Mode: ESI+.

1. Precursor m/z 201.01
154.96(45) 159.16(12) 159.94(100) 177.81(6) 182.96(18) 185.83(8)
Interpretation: Likely inorganic or metal-containing ion. The spectrum may be mixed. Retention 4.3 min. Collision energy 35.

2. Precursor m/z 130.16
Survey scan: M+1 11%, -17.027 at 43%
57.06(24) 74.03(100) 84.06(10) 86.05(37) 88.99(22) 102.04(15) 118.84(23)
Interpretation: Tentative composition C8H20N+. Retention 4.3 min. Collision energy 35.

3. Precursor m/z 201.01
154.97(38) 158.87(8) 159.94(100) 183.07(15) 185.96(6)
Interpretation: Likely inorganic or metal-containing ion. The spectrum may be mixed. Retention 4.4 min. Collision energy 35.

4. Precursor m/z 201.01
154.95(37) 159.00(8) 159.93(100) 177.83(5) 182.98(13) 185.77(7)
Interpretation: Likely inorganic or metal-containing ion. The spectrum may be mixed. Retention 4.4 min. Collision energy 35.

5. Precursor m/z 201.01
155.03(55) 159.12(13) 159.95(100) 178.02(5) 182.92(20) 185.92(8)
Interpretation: Likely inorganic or metal-containing ion. A better scan would help confirm this. The spectrum may be mixed. Retention 4.5 min. Collision energy 35.

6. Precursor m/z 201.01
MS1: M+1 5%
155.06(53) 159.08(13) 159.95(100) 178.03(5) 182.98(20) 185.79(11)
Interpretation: Likely inorganic or metal-containing ion. A better scan would help confirm this. Retention 4.5 min. Collision energy 35.

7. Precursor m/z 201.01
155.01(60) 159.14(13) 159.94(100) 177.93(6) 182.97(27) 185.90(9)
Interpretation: Likely inorganic or metal-containing ion. The spectrum may be mixed. Retention 4.5 min. Collision energy 35.

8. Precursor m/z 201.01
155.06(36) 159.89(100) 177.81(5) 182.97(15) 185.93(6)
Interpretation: Likely inorganic or metal-containing ion. The spectrum may be mixed. Retention 4.6 min. Collision energy 35.

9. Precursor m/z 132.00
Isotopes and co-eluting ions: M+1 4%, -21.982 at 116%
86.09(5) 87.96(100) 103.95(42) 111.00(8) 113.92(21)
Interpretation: Likely inorganic or metal-containing ion. Retention 4.6 min. Collision energy 35.

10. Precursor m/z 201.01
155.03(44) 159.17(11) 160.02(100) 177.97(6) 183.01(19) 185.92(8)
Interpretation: Likely inorganic or metal-containing ion. A better scan would help confirm this. The spectrum may be mixed. Retention 4.6 min. Collision energy 35.

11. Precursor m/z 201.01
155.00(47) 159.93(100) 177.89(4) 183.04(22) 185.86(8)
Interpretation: Likely inorganic or metal-containing ion. A better scan would help confirm this. The spectrum may be mixed. Retention 4.7 min. Collision energy 35.

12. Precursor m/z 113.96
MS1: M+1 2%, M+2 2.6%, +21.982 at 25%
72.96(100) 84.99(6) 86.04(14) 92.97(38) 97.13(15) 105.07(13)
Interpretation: Likely inorganic or metal-containing ion. Retention 4.7 min. Collision energy 35.

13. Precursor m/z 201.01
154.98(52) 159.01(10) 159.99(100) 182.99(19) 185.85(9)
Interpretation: Likely inorganic or metal-containing ion. A better scan would help confirm this. The spectrum may be mixed. Retention 4.7 min. Collision energy 35.

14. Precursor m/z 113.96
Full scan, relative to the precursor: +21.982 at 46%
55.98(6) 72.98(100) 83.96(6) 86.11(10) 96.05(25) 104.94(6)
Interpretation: Likely inorganic or metal-containing ion. Retention 4.8 min. Collision energy 35.

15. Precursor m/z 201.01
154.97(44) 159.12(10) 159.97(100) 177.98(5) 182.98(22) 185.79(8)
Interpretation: Likely inorganic or metal-containing ion. The spectrum may be mixed. Retention 4.8 min. Collision energy 35.

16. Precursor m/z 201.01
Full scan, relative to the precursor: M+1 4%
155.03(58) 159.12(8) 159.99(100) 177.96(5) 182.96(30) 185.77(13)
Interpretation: Likely inorganic or metal-containing ion. A better scan would help confirm this. Retention 4.9 min. Collision energy 35.

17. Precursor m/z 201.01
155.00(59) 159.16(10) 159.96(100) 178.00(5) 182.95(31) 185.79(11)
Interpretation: Likely inorganic or metal-containing ion. A better scan would help confirm this. The spectrum may be mixed. Retention 5.0 min. Collision energy 35.

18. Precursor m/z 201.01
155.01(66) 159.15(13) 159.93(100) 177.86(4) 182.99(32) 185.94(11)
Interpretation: Likely inorganic or metal-containing ion. A better scan would help confirm this. The spectrum may be mixed. Retention 5.0 min. Collision energy 35.

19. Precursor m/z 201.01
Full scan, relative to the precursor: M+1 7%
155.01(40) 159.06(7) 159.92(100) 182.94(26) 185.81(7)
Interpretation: Likely inorganic or metal-containing ion. A better scan would help confirm this. Retention 5.1 min. Collision energy 35.

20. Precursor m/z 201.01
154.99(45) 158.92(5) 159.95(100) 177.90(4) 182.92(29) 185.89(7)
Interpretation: Likely inorganic or metal-containing ion. The spectrum may be mixed. Retention 5.1 min. Collision energy 35.

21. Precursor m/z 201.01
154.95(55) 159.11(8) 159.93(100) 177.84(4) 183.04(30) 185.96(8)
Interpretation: Likely inorganic or metal-containing ion. A better scan would help confirm this. The spectrum may be mixed. Retention 5.1 min. Collision energy 35.

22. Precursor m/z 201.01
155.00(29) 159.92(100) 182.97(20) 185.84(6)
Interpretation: Likely inorganic or metal-containing ion. The spectrum may be mixed. Retention 5.2 min. Collision energy 35.

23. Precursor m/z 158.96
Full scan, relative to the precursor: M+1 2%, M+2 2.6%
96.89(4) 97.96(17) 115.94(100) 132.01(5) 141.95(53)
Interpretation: Likely inorganic or metal-containing ion. Retention 5.2 min. Collision energy 35.

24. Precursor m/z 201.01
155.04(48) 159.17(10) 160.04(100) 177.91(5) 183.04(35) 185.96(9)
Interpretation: Likely inorganic or metal-containing ion. A better scan would help confirm this. The spectrum may be mixed. Retention 5.2 min. Collision energy 35.

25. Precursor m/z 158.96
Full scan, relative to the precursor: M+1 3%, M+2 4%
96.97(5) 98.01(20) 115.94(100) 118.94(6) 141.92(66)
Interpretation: Likely inorganic or metal-containing ion. Retention 5.3 min. Collision energy 35.

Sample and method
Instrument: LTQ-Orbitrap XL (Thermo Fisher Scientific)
Run details: blank or medium control
Data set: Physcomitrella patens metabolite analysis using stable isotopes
